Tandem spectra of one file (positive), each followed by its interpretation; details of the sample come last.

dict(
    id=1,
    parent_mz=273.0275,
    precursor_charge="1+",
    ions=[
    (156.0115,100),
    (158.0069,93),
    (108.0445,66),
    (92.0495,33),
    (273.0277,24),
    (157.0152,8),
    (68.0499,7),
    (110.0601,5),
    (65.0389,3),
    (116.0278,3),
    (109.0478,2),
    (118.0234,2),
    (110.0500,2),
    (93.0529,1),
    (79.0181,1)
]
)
By mass alone: 110.0601 C6H8NO+, 108.0445 C6H6NO+, 92.0495 C6H6N+, 68.0499 C4H6N+. RT = 5.6 min

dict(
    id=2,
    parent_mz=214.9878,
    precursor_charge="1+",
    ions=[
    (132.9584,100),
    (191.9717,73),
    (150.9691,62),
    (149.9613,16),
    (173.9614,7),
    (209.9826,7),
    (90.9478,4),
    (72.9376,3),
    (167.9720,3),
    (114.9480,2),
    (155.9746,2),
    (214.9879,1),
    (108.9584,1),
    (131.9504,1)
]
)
Reads as inorganic or metal-containing ion. Estimated probability 0.80. RT = 6.2 min

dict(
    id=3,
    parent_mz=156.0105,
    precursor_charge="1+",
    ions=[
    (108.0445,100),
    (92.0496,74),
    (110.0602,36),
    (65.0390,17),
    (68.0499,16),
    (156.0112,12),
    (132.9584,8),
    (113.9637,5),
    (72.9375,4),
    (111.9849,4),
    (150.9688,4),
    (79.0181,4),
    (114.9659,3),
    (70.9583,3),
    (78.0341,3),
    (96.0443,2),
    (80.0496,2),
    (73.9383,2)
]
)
By mass alone: 108.0445 C6H6NO+, 92.0496 C6H6N+, 68.0499 C4H6N+, 65.0390 C5H5+. RT = 6.3 min

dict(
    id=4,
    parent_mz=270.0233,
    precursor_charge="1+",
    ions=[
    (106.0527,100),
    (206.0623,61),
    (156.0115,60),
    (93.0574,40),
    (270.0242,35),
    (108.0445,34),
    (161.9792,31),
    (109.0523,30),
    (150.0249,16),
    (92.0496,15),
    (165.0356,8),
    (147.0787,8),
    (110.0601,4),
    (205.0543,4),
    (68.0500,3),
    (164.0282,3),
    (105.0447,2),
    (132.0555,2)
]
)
By mass alone: 108.0445 C6H6NO+. RT = 5.6 min

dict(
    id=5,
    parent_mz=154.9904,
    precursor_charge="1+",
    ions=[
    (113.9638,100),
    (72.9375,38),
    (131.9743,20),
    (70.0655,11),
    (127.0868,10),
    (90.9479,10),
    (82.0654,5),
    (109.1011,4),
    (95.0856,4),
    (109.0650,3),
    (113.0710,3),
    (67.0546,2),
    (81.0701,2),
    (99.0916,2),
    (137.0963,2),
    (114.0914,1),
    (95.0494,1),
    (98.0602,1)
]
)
Probably not a sample metabolite as such: iron adduct ion, FeC4H7N2O+. Estimated probability 0.95. RT = 6.2 min

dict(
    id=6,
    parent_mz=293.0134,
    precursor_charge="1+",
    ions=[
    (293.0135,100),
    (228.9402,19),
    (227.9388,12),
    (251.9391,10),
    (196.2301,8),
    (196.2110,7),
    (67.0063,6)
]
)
Tentative composition C9H10N4NaO2S2+. Another ion of the same compound would help confirm this. RT = 5.6 min

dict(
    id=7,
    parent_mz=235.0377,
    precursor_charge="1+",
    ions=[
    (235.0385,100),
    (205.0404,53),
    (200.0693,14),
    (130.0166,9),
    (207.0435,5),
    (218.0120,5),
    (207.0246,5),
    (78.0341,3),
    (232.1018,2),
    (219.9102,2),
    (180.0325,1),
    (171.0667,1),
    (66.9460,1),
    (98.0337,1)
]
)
Tentative composition C10H8ClN4O+. RT = 6.3 min

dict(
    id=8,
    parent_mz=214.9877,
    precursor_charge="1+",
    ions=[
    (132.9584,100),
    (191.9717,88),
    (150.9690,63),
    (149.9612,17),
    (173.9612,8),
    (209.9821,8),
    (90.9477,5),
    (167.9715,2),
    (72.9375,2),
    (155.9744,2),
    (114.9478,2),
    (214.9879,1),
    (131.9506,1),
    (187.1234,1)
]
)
Reads as inorganic or metal-containing ion. Estimated probability 0.80. RT = 5.7 min

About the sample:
Mass spectrometer: Q Exactive
Method: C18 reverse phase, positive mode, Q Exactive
Run type: pooled QC
Title: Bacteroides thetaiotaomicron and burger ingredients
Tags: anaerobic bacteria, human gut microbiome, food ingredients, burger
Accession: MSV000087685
